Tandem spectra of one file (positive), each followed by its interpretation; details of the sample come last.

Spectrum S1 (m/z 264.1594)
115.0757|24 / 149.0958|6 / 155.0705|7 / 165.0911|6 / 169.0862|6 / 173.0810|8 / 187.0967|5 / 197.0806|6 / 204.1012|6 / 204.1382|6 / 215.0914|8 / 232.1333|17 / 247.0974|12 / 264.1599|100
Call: C15H22NO3+; most likely C15H21NO3 as [M+H]+. No structure assigned. tR 301 s.
Peak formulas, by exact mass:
- m/z 115.0757 C6H11O2+
- m/z 149.0958 C10H13O+
- m/z 155.0705 C8H11O3+
- m/z 165.0911 C10H13O2+ loss of C5H9NO
- m/z 169.0862 C9H13O3+ loss of C6H9N
- m/z 204.1382 C13H18NO+ loss of C2H4O2
- m/z 232.1333 C14H18NO2+ loss of CH4O
- m/z 264.1599 C15H22NO3+ (precursor)

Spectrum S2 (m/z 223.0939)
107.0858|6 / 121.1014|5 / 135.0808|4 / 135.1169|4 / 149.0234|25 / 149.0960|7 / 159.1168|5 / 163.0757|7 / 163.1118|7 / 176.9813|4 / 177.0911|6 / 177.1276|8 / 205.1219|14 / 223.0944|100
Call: Tentative composition C10H16NaO4+. tR 344 s.

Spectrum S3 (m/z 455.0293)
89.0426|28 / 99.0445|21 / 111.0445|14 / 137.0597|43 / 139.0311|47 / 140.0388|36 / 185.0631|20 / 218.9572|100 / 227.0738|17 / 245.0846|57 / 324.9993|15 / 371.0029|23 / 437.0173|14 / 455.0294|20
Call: Fragments with one fitting formula: 111.0445 C6H7O2+, 99.0445 C5H7O2+. Formula: undetermined. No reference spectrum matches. tR 356 s.

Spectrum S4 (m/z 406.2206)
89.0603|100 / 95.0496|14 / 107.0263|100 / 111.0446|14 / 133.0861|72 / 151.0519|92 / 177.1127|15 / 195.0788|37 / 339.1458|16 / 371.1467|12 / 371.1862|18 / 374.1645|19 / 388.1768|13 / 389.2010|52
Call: Tentatively OCCOCCOCCOCCOCCOCCOCCOCCCl (C16H33ClO8, [M+NH4]+). tR 302 s.
Candidates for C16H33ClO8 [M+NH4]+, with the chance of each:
- OCCOCCOCCOCCOCCOCCOCCOCCCl, p=0.62
- other, p=0.38
Peak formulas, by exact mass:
- m/z 89.0603 C4H9O2+
- m/z 95.0496 C6H7O+
- m/z 107.0263 C4H8ClO+
- m/z 111.0446 C6H7O2+
- m/z 133.0861 C6H13O3+
- m/z 151.0519 C6H12ClO2+
- m/z 177.1127 C8H17O4+
- m/z 195.0788 C8H16ClO3+

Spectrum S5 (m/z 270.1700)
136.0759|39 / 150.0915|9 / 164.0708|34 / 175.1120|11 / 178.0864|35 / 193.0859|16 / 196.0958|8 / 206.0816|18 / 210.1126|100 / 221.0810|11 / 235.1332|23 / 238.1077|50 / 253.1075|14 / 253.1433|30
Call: Tentative composition C14H24NO4+. tR 334 s.
Peak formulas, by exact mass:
- m/z 136.0759 C8H10NO+
- m/z 150.0915 C9H12NO+
- m/z 175.1120 C12H15O+ loss of C2H9NO3
- m/z 193.0859 C11H13O3+ loss of C3H11NO
- m/z 210.1126 C11H16NO3+ loss of C3H8O
- m/z 235.1332 C14H19O3+ loss of H2O + NH3
- m/z 253.1433 C14H21O4+ loss of NH3

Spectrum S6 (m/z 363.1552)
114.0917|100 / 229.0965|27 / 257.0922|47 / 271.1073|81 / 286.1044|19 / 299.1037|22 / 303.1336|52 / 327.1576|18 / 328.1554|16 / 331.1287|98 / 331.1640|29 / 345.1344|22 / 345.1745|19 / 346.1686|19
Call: Tentative composition C18H23N2O6+. tR 331 s.
Peak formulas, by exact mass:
- m/z 114.0917 C6H12NO+
- m/z 257.0922 C14H13N2O3+
- m/z 299.1037 C16H15N2O4+ loss of C2H8O2
- m/z 303.1336 C16H19N2O4+ loss of C2H4O2
- m/z 331.1287 C17H19N2O5+ loss of CH4O

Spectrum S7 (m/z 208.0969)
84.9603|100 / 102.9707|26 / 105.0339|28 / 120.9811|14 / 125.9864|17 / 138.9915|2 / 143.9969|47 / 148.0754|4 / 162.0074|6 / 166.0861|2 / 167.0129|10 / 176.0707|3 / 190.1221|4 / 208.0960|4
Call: Tentative composition C11H14NO3+. The call may need more than this one scan. Some main peaks are unassigned, so the spectrum may be mixed. tR 319 s.

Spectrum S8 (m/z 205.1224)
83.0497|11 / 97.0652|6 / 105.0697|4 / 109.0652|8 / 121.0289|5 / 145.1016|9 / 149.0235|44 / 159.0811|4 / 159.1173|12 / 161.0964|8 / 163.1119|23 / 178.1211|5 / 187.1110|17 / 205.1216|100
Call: The ion is C13H17O2+. tR 341 s.
Peak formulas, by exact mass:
- m/z 83.0497 C5H7O+
- m/z 97.0652 C6H9O+
- m/z 105.0697 C8H9+
- m/z 109.0652 C7H9O+ loss of C6H8O
- m/z 121.0289 C7H5O2+ loss of C6H12
- m/z 145.1016 C11H13+ loss of C2H4O2
- m/z 159.0811 C11H11O+ loss of C2H6O
- m/z 159.1173 C12H15+ loss of CH2O2
- m/z 161.0964 C11H13O+ loss of C2H4O
- m/z 163.1119 C11H15O+ loss of C2H2O
- m/z 205.1216 C13H17O2+ (precursor)

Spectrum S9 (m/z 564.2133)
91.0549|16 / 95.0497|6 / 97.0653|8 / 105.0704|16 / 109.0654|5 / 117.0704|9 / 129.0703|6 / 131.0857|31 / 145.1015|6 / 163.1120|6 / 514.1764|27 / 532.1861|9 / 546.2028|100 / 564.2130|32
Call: Precursor loses H2O to 546.2028. Candidate ion formulas, none certain: C33H30N3O6+, score 0.58. Under C33H30N3O6+: fragment formulas: 546.2028 C33H28N3O5+, 532.1861 C32H26N3O5+, 514.1764 C32H24N3O4+, 163.1120 C11H15O+, 145.1015 C11H13+, 131.0857 C10H11+, 129.0703 C10H9+, 117.0704 C9H9+, 109.0654 C7H9O+, 105.0704 C8H9+, 97.0653 C6H9O+, 95.0497 C6H7O+, 91.0549 C7H7+. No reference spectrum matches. tR 402 s.

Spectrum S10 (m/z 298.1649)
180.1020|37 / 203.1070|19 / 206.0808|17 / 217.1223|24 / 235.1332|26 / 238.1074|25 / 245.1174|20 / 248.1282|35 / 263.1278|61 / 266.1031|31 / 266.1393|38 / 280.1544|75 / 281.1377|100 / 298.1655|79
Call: The ion is C15H24NO5+. tR 305 s.
Peak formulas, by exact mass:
- m/z 180.1020 C10H14NO2+
- m/z 203.1070 C13H15O2+ loss of C2H9NO3
- m/z 217.1223 C14H17O2+ loss of CH7NO3
- m/z 235.1332 C14H19O3+ loss of CH5NO2
- m/z 238.1074 C12H16NO4+ loss of C3H8O
- m/z 245.1174 C15H17O3+ loss of 2 H2O + NH3
- m/z 248.1282 C14H18NO3+ loss of CH6O2
- m/z 263.1278 C15H19O4+ loss of H2O + NH3
- m/z 266.1393 C14H20NO4+ loss of CH4O
- m/z 280.1544 C15H22NO4+ loss of H2O
- m/z 298.1655 C15H24NO5+ (precursor)

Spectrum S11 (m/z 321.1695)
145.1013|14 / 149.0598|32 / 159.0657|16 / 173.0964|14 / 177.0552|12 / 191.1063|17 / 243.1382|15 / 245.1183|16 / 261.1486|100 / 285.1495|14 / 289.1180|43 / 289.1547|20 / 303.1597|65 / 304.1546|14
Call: Precursor loses H2O to 303.1597, 2 H2O to 285.1495, C2H4O2 to 261.1486. Fragments with one fitting formula: 159.0657 C7H11O4+, 145.1013 C11H13+. Formula: undetermined. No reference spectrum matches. tR 295 s.

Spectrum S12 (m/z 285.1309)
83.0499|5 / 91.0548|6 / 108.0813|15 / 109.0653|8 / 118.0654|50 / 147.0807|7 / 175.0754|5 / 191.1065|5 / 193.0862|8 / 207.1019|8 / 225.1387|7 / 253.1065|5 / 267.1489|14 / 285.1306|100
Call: Precursor loses CH4O to 253.1065. Fragments with one fitting formula: 118.0654 C8H8N+, 109.0653 C7H9O+, 108.0813 C7H10N+, 91.0548 C7H7+, 83.0499 C5H7O+. Formula: undetermined. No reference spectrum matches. tR 333 s.

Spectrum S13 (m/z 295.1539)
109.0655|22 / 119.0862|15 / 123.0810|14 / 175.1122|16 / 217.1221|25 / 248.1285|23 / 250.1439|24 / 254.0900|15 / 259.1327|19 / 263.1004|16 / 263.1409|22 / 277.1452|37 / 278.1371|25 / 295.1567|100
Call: Precursor loses H2O to 277.1452, 2 H2O to 259.1327. Fragments with one fitting formula: 123.0810 C8H11O+, 119.0862 C9H11+, 109.0655 C7H9O+. Formula: undetermined. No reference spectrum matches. tR 317 s.

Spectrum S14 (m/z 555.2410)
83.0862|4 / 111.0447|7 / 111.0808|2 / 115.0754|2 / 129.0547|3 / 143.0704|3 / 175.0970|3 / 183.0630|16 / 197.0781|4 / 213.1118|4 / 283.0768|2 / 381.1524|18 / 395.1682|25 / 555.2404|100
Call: Tentative composition C25H40NaO12+. tR 565 s.
Peak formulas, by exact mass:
- m/z 83.0862 C6H11+
- m/z 111.0447 C6H7O2+
- m/z 111.0808 C7H11O+
- m/z 115.0754 C6H11O2+
- m/z 129.0547 C6H9O3+
- m/z 143.0704 C7H11O3+
- m/z 175.0970 C8H15O4+
- m/z 183.0630 C7H12NaO4+
- m/z 197.0781 C8H14NaO4+
- m/z 213.1118 C11H17O4+
- m/z 283.0768 C20H11O2+
- m/z 381.1524 C17H26NaO8+
- m/z 395.1682 C18H28NaO8+
- m/z 555.2404 C25H40NaO12+ (precursor)

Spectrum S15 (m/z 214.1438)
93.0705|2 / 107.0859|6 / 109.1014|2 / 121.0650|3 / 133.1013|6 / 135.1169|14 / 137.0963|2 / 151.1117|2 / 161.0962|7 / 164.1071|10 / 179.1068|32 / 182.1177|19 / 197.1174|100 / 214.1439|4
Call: [M+NH4]+ of C11H16O3, probably Loliolide, CC1(C)CC(O)CC2(C)OC(=O)C=C12. tR 295 s.
Candidates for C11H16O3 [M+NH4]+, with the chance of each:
- Loliolide, CC1(C)CC(O)CC2(C)OC(=O)C=C12, p=0.75
- 8-hydroxy-5,5-dimethyl-4-oxatricyclo[5.2.1.02,6]decan-3-one, CC1(C)OC(=O)C2C3CC(O)C(C3)C21, p=0.07
- other, p=0.18
Peak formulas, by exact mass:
- m/z 107.0859 C8H11+
- m/z 133.1013 C10H13+ loss of CH7NO3
- m/z 135.1169 C10H15+ loss of CH5NO3
- m/z 161.0962 C11H13O+ loss of 2 H2O + NH3
- m/z 164.1071 C10H14NO+ loss of CH6O2
- m/z 179.1068 C11H15O2+ loss of H2O + NH3
- m/z 182.1177 C10H16NO2+ loss of CH4O
- m/z 197.1174 C11H17O3+ loss of NH3
- m/z 214.1439 C11H20NO3+ (precursor)

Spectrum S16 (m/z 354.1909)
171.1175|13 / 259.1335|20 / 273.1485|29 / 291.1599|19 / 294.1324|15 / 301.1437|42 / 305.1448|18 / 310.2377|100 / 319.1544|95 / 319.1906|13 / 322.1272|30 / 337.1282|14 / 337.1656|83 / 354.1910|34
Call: The ion is C18H28NO6+. tR 312 s.
Peak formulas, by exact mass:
- m/z 171.1175 C13H15+
- m/z 259.1335 C16H19O3+ loss of C2H9NO3
- m/z 273.1485 C17H21O3+ loss of CH7NO3
- m/z 291.1599 C17H23O4+ loss of CH5NO2
- m/z 301.1437 C18H21O4+ loss of 2 H2O + NH3
- m/z 319.1544 C18H23O5+ loss of H2O + NH3
- m/z 337.1656 C18H25O6+ loss of NH3
- m/z 354.1910 C18H28NO6+ (precursor)

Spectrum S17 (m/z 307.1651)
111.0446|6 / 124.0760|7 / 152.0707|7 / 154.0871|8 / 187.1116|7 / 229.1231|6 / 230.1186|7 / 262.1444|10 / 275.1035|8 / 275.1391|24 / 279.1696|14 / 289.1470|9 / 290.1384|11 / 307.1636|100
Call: Precursor loses NH3 to 290.1384, CH4O to 275.1391, CH3NO to 262.1444. Fragments with one fitting formula: 154.0871 C8H12NO2+, 124.0760 C7H10NO+, 111.0446 C6H7O2+. Formula: undetermined. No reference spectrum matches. tR 298 s.

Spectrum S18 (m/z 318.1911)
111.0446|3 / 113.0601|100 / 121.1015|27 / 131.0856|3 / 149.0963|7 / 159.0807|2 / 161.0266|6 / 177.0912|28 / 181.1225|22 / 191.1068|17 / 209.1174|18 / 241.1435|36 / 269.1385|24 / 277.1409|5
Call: C15H28NO6+; most likely C15H24O6 as [M+NH4]+. No structure assigned. tR 561 s.
Candidates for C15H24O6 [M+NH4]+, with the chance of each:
- 2-[2-(2-prop-2-enoyloxypropoxy)propoxy]propyl prop-2-enoate, C=CC(=O)OCC(C)OCC(C)OCC(C)OC(=O)C=C, p=0.07
- C=C(C)C(=O)OCCOCCCOCCOC(=O)C(=C)C, p=0.04
- other, p=0.89
Peak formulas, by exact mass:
- m/z 113.0601 C6H9O2+
- m/z 121.1015 C9H13+
- m/z 149.0963 C10H13O+
- m/z 181.1225 C11H17O2+
- m/z 191.1068 C12H15O2+
- m/z 209.1174 C12H17O3+
- m/z 241.1435 C13H21O4+ loss of C2H7NO2
- m/z 269.1385 C14H21O5+ loss of CH7NO

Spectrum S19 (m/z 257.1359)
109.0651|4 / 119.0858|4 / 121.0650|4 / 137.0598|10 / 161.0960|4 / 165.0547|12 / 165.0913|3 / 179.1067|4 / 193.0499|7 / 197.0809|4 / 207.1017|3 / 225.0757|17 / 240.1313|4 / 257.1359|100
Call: Fragments with one fitting formula: 119.0858 C9H11+. Formula: undetermined. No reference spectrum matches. tR 302 s.

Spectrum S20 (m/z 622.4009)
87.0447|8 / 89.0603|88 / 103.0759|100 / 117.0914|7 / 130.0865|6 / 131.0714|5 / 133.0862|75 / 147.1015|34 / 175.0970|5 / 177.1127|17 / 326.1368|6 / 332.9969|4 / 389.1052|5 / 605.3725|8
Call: Tentatively COCCOCCOCCOCCOCCOCCOCCOCCOCCOCCOCCOCCOCCO (C27H56O14, [M+NH4]+). tR 307 s.
Candidates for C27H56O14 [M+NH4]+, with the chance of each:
- COCCOCCOCCOCCOCCOCCOCCOCCOCCOCCOCCOCCOCCO, p=0.64
- other, p=0.36
Peak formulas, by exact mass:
- m/z 87.0447 C4H7O2+
- m/z 89.0603 C4H9O2+
- m/z 103.0759 C5H11O2+
- m/z 117.0914 C6H13O2+
- m/z 131.0714 C6H11O3+
- m/z 133.0862 C6H13O3+
- m/z 147.1015 C7H15O3+
- m/z 175.0970 C8H15O4+
- m/z 177.1127 C8H17O4+

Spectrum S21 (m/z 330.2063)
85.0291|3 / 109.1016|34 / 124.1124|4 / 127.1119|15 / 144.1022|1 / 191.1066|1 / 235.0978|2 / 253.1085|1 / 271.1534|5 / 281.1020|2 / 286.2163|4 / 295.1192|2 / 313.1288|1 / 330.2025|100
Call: Precursor loses CO2 to 286.2163. Candidate ion formulas, none certain: C20H28NO3+, score 0.82. Top candidate: [M+H]+ of C20H27NO3. Under C20H28NO3+: fragments: 286.2163 C19H28NO+, 127.1119 C8H15O+, 124.1124 C8H14N+, 109.1016 C8H13+, 85.0291 C4H5O2+. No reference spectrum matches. tR 343 s.

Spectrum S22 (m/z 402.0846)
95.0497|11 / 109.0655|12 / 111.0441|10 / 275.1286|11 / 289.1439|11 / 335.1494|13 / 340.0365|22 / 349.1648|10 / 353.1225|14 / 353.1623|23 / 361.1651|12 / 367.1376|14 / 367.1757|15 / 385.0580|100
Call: Precursor loses NH3 to 385.0580. Fragments with one fitting formula: 111.0441 C6H7O2+, 109.0655 C7H9O+, 95.0497 C6H7O+. Candidate ion formulas, none certain: C17H21FNO5S2+, score 0.10. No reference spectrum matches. tR 310 s.

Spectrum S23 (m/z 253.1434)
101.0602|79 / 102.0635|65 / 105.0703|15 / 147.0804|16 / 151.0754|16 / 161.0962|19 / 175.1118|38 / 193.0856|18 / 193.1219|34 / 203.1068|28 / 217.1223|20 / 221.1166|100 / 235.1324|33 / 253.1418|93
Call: Precursor loses H2O to 235.1324, CH4O to 221.1166, 2 H2O to 217.1223, C2H4O2 to 193.1219. Fragments with one fitting formula: 105.0703 C8H9+, 101.0602 C5H9O2+. Formula: undetermined. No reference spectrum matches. tR 302 s.

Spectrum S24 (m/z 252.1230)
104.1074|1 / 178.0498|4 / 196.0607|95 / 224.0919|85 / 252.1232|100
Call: [M+H]+ of C13H17NO4, probably CCOC(=O)c1cc(C(=O)OCC)c(C)nc1C. tR 536 s.
Candidates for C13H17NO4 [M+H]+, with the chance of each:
- CCOC(=O)c1cc(C(=O)OCC)c(C)nc1C, p=0.73
- diethyl 2-ethylpyridine-3,5-dicarboxylate, CCOC(=O)c1cnc(CC)c(C(=O)OCC)c1, p=0.08
- other, p=0.19
Peak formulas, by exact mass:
- m/z 178.0498 C9H8NO3+ loss of C4H10O
- m/z 196.0607 C9H10NO4+ loss of C4H8
- m/z 224.0919 C11H14NO4+ loss of C2H4
- m/z 252.1232 C13H18NO4+ (precursor)

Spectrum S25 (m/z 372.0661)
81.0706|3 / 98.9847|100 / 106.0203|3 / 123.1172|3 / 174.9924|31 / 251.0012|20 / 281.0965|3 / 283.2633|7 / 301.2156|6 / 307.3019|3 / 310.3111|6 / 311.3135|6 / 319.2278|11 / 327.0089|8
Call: Candidate ion formulas, none certain: C9H20NNaO11P+, score 0.11. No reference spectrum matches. tR 558 s.

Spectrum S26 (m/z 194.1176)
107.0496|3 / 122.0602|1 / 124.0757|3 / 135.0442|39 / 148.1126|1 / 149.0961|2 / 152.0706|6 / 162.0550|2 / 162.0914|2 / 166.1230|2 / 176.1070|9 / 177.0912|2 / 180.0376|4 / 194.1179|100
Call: The ion is C11H16NO2+. This scan alone may not settle the call. tR 290 s.
Candidates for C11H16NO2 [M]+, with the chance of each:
- (4-carboxyphenyl)methyl-trimethylazanium, C[N+](C)(C)Cc1ccc(C(=O)O)cc1, p=0.30
- other, p=0.70
Peak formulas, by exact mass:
- m/z 107.0496 C7H7O+ loss of C4H9NO
- m/z 124.0757 C7H10NO+ loss of C4H6O
- m/z 135.0442 C8H7O2+ loss of C3H9N
- m/z 149.0961 C10H13O+ loss of CH3NO
- m/z 152.0706 C8H10NO2+ loss of C3H6
- m/z 162.0914 C10H12NO+ loss of CH4O
- m/z 166.1230 C10H16NO+ loss of CO
- m/z 176.1070 C11H14NO+ loss of H2O
- m/z 177.0912 C11H13O2+ loss of NH3
- m/z 194.1179 C11H16NO2+ (precursor)

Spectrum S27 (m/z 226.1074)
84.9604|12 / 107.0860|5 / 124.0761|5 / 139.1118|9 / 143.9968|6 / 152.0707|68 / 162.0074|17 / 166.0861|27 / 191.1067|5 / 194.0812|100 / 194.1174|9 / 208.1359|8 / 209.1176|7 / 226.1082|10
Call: C11H16NO4+; most likely C11H15NO4 as [M+H]+. No structure assigned. tR 297 s.
Peak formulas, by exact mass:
- m/z 107.0860 C8H11+
- m/z 124.0761 C7H10NO+
- m/z 139.1118 C9H15O+ loss of C2HNO3
- m/z 152.0707 C8H10NO2+ loss of C3H6O2
- m/z 166.0861 C9H12NO2+ loss of C2H4O2
- m/z 194.0812 C10H12NO3+ loss of CH4O
- m/z 226.1082 C11H16NO4+ (precursor)

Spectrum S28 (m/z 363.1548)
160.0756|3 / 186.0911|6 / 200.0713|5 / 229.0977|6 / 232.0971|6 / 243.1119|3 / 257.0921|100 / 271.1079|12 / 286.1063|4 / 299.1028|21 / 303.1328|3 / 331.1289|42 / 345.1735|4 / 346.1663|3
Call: C18H23N2O6+; most likely C18H22N2O6 as [M+H]+. No structure assigned. tR 310 s.
Peak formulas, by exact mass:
- m/z 186.0911 C12H12NO+
- m/z 200.0713 C12H10NO2+
- m/z 229.0977 C13H13N2O2+
- m/z 232.0971 C13H14NO3+
- m/z 257.0921 C14H13N2O3+
- m/z 271.1079 C15H15N2O3+ loss of C3H8O3
- m/z 299.1028 C16H15N2O4+ loss of C2H8O2
- m/z 331.1289 C17H19N2O5+ loss of CH4O

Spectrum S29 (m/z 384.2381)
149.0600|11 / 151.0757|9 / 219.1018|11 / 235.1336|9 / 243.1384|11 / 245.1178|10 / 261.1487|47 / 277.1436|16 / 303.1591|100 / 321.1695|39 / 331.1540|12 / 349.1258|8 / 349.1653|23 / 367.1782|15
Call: Tentative composition C20H34NO6+. tR 296 s.
Peak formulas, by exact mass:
- m/z 149.0600 C9H9O2+
- m/z 151.0757 C9H11O2+
- m/z 235.1336 C14H19O3+
- m/z 303.1591 C18H23O4+ loss of C2H11NO2
- m/z 321.1695 C18H25O5+ loss of C2H9NO

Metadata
Source given for the study: environmental samples
Instrument: Q Exactive
Study design: Marine dissolved organic matter from surface seawater at a pier was analysed by two-dimensional LC-MS/MS. Fractions from the first-dimension separation and pooled samples were measured, with blanks for background.
Setting: surface seawater, pier
Material: seawater dissolved organic matter
Method: acidic mobile phase
Dataset: 2D-DOM I
